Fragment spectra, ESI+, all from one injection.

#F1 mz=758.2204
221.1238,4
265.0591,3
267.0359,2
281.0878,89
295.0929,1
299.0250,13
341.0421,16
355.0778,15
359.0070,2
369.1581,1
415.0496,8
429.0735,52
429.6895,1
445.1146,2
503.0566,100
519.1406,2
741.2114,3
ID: Likely siloxane background ion. This scan alone may not settle the call. tR 1360 s.

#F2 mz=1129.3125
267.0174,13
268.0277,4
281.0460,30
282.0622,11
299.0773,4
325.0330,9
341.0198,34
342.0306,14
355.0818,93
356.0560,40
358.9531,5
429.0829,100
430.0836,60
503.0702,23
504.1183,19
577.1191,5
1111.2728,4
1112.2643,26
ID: Likely siloxane background ion. This scan alone may not settle the call. tR 1524 s.

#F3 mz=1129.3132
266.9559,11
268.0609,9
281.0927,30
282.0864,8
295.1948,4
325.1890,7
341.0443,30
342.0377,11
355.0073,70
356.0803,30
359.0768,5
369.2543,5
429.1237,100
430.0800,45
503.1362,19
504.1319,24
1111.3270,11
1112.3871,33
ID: Likely siloxane background ion. This scan alone may not settle the call. tR 1535 s.

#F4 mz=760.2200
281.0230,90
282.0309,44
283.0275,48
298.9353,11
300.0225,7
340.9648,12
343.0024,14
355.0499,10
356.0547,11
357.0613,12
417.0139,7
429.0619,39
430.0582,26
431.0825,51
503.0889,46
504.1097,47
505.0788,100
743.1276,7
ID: Likely siloxane background ion. This scan alone may not settle the call. tR 1370 s.

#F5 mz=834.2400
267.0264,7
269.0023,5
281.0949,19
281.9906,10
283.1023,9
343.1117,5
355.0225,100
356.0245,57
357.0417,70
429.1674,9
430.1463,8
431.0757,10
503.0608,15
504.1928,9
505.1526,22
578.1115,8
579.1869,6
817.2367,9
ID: Likely siloxane background ion. This scan alone may not settle the call. tR 1418 s.

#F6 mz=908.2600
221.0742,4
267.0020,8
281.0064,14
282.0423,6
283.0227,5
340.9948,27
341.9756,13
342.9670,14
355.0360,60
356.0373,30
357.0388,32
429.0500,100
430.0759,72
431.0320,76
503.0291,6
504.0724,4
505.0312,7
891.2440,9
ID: Likely siloxane background ion. This scan alone may not settle the call. tR 1443 s.

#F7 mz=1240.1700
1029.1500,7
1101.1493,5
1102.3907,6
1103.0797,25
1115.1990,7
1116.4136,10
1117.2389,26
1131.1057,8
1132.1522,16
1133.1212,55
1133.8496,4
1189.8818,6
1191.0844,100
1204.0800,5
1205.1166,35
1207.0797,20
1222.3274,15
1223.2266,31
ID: Best ion formula, uncertain: C76H152N4NaO6+. This ion alone may not settle the call. tR 1337 s.

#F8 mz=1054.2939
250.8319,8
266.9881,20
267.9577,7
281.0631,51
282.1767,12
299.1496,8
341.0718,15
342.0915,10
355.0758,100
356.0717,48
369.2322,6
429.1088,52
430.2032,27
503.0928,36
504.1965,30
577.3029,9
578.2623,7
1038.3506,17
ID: Likely siloxane background ion. This scan alone may not settle the call. tR 1511 s.

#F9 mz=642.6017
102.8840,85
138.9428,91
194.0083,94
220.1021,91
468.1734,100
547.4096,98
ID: Best ion formula, uncertain: C39H80NO5+. tR 1500 s.

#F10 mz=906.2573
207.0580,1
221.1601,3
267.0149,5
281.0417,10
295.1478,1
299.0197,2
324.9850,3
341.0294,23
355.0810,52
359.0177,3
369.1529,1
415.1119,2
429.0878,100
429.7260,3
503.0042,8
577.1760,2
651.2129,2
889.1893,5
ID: Likely siloxane background ion. tR 1453 s.

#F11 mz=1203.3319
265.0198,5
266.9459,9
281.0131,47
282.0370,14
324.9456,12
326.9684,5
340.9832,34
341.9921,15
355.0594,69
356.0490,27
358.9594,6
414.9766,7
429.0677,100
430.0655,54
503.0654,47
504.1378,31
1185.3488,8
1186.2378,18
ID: Likely siloxane background ion. This scan alone may not settle the call. tR 1545 s.

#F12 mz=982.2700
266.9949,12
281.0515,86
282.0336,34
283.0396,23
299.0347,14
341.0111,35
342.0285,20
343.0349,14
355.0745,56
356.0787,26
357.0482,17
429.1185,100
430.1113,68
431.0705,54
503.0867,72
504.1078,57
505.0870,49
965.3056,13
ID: Likely siloxane background ion. This scan alone may not settle the call. tR 1473 s.

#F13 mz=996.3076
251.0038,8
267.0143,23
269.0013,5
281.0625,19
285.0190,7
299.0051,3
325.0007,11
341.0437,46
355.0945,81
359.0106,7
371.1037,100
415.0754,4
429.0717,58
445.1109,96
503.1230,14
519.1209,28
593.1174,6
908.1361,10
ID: Likely siloxane background ion. This scan alone may not settle the call. tR 1379 s.

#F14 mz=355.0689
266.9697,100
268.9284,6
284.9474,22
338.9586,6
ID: Likely siloxane background ion. This scan alone may not settle the call. tR 1410 s.

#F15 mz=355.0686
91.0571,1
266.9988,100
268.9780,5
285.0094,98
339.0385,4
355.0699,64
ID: Likely siloxane background ion. tR 1348 s.

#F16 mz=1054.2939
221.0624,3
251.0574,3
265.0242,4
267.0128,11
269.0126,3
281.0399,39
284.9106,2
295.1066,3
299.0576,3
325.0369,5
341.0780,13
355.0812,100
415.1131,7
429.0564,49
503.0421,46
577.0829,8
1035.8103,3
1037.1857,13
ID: Likely siloxane background ion. This scan alone may not settle the call. tR 1512 s.

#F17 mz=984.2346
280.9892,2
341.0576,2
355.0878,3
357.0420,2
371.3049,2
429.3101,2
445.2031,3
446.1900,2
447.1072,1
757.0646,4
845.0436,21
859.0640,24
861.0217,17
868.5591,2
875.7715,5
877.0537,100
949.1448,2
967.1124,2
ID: Likely siloxane background ion. This scan alone may not settle the call. tR 1322 s.

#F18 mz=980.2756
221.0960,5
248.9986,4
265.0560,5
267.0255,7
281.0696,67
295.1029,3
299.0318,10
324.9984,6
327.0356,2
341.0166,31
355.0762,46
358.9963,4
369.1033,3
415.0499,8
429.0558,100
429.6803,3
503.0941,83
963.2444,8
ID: Likely siloxane background ion. This scan alone may not settle the call. tR 1473 s.

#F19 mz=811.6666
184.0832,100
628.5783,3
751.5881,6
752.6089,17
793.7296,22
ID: Best ion formula, uncertain: C47H92N2O6P+. This scan alone may not settle the call. tR 1327 s.

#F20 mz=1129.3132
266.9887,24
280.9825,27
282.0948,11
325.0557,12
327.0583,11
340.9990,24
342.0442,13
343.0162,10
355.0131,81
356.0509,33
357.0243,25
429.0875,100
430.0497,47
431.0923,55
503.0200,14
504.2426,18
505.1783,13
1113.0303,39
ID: Likely siloxane background ion. This scan alone may not settle the call. tR 1534 s.

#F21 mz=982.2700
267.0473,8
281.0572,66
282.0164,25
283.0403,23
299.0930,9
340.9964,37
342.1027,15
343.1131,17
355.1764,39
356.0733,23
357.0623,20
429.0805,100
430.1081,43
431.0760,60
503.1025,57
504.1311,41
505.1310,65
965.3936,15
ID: Likely siloxane background ion. This scan alone may not settle the call. tR 1482 s.

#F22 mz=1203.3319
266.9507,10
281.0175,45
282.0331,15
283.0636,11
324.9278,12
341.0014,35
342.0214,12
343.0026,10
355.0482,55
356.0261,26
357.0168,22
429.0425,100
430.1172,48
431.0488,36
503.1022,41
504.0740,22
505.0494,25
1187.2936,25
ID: Likely siloxane background ion. This scan alone may not settle the call. tR 1545 s.

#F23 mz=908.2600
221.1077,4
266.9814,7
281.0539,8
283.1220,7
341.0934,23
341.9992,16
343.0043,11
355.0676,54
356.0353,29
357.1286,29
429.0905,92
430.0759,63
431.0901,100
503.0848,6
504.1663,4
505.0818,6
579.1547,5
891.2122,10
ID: Likely siloxane background ion. This scan alone may not settle the call. tR 1453 s.

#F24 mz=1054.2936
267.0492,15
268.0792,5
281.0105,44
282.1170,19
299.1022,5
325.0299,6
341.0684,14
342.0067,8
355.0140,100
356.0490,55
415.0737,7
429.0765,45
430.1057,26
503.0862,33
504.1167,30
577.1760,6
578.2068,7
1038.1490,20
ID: Likely siloxane background ion. This scan alone may not settle the call. tR 1501 s.

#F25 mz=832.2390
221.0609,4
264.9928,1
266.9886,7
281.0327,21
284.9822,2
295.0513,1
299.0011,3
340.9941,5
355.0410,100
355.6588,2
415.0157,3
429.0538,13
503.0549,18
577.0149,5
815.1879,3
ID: Likely siloxane background ion. This scan alone may not settle the call. tR 1407 s.

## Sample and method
Sample origin: Homo sapiens
Instrument: LTQ Velos ETD
This injection: material: cerebrospinal fluid; method: LC-MS/MS lipidomics, positive mode; clinical group: reference population, no known metabolic disease
Data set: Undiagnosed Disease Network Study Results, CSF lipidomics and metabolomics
